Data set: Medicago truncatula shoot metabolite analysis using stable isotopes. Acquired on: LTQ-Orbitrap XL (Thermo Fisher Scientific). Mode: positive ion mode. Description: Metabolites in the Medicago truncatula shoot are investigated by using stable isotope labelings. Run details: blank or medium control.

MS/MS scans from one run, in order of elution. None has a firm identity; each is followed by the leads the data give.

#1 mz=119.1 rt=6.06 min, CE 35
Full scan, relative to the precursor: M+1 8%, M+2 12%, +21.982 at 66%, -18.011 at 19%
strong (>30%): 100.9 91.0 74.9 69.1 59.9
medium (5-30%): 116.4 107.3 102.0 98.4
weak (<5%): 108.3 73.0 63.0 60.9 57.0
Ion formula probably C6H15O2+. This spectrum alone may not be enough to confirm it.

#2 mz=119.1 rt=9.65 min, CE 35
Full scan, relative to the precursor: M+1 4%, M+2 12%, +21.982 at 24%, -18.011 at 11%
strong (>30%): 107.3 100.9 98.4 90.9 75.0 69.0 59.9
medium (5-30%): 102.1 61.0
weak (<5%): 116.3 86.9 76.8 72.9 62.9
Ion formula probably C6H15O2+. This spectrum alone may not be enough to confirm it.

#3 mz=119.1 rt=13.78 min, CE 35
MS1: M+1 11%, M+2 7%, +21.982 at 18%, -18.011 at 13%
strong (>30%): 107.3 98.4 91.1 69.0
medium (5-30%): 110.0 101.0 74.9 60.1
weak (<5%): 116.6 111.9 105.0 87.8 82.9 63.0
Ion formula probably C6H15O2+. This spectrum alone may not be enough to confirm it.

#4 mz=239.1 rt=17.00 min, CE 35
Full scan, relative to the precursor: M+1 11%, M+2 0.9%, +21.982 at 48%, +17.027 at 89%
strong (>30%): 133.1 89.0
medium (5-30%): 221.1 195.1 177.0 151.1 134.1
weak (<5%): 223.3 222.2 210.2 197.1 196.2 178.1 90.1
Ion formula probably C10H23O6+. This spectrum alone may not be enough to confirm it.

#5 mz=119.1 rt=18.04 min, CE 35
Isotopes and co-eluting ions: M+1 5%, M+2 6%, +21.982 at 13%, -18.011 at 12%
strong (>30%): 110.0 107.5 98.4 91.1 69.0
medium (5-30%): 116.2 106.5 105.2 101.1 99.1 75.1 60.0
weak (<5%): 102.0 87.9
Ion formula probably C6H15O2+. This spectrum alone may not be enough to confirm it.

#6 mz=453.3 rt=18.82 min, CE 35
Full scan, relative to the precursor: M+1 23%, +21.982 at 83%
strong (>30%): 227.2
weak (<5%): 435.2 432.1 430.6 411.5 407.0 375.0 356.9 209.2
Ion formula probably C24H45N4O4+. This spectrum alone may not be enough to confirm it. Estimated probability 0.52.
Structure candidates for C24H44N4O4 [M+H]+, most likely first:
- O=C1CCCCC(=O)NCCCCCCNC(=O)CCCCC(=O)NCCCCCCN1 0.17
- O=C1CCCCCNC(=O)CCCCCNC(=O)CCCCCNC(=O)CCCCCN1 0.10
- not listed 0.73

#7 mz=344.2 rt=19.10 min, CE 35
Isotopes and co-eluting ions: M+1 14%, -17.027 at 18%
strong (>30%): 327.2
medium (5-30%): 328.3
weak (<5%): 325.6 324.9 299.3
Ion formula probably C14H34NO8+. This spectrum alone may not be enough to confirm it.

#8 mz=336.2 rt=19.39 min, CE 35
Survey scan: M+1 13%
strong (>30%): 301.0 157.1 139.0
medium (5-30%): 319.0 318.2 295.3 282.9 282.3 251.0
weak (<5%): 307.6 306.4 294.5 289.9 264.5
Ion formula probably C14H26NO8+. This spectrum alone may not be enough to confirm it.
